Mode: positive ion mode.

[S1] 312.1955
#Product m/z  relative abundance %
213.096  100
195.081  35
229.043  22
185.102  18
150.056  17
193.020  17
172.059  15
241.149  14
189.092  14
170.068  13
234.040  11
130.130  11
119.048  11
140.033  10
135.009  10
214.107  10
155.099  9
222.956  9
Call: Likely formula C20H25NO2 ([M+H]+, ion C20H26NO2+). Much of the strong signal is not assigned to this ion. It comes off at 3.8 min.

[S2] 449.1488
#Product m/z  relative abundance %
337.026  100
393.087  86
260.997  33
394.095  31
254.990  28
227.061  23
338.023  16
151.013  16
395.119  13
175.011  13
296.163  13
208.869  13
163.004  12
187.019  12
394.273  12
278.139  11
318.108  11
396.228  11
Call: Neutral losses: 3 H2O to 395.119, C4H8 to 393.087. It comes off at 4.8 min.

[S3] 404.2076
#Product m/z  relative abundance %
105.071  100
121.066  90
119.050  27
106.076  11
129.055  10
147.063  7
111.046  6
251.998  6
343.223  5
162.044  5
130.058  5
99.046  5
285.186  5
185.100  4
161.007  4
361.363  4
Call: Ion formula probably C22H30NO6+. A better scan would help confirm this. It comes off at 5.0 min.

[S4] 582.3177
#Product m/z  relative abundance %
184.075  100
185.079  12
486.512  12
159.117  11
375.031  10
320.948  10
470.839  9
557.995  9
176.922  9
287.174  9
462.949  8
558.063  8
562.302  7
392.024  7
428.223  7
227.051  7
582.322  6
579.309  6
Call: A weak lead: PC 22:5;O, C30H50NO9P, [M+H-H2O]+. Estimated probability 0.58. It comes off at 4.1 min.
Peak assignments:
  582.322 C30H49NO8P+ (precursor)
  287.174 C15H28O3P+
  184.075 C12H10NO+
  159.117 C12H15+

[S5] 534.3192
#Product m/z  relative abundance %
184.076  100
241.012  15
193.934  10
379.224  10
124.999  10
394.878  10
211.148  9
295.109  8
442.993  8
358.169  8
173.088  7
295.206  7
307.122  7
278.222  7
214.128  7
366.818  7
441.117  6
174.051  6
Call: Ion formula probably C26H49NO8P+. Likely class: Glycerophospholipids. Estimated probability 0.89. It comes off at 5.1 min.
Peak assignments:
  379.224 C18H36O6P+
  211.148 C16H19+
  184.076 C12H10NO+
  174.051 C3H13NO5P+
  124.999 C2H6O4P+

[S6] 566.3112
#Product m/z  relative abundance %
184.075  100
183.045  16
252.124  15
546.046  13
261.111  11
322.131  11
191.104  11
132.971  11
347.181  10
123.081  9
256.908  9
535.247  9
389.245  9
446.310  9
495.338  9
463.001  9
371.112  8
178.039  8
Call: By mass alone: 123.081 C8H11O+. Formula candidates: C28H49NNaO7S+ (78% of fragment height). It comes off at 4.3 min.

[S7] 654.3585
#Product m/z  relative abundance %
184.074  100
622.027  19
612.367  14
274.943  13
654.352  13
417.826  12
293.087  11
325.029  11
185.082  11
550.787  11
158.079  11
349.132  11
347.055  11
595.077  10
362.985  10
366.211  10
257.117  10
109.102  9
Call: By mass alone: 109.102 C8H13+. Formula candidates: C30H57NO12P+ (63% of fragment height). It comes off at 4.6 min.

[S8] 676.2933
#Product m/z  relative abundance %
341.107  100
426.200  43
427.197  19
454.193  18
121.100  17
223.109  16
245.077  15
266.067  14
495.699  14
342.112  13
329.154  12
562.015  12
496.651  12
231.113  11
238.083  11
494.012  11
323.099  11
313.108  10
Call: Unassigned. It comes off at 3.3 min.

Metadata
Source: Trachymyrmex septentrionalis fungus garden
Acquired on: maXis
Material: fungus garden
Method: C18 UHPLC, maXis Q-TOF ESI
Extract: DCM:MeOH 2:1
Data set: 20180213 NSF FGA metadata MassIVE
